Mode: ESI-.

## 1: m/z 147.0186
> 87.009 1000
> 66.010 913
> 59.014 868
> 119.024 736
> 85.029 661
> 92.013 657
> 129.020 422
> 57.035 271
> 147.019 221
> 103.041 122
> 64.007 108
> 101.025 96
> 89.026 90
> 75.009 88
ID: Mass differences fit CO to 119.024. Small ions: 101.025 C4H5O3-, 87.009 C3H3O3-, 75.009 C2H3O3-. The spectrum may be mixed. It comes off at 6.1 min. Energy setting: 40.

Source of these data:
Instrument: Thermo Orbitrap Exploris 120
Run type: pooled QC
Run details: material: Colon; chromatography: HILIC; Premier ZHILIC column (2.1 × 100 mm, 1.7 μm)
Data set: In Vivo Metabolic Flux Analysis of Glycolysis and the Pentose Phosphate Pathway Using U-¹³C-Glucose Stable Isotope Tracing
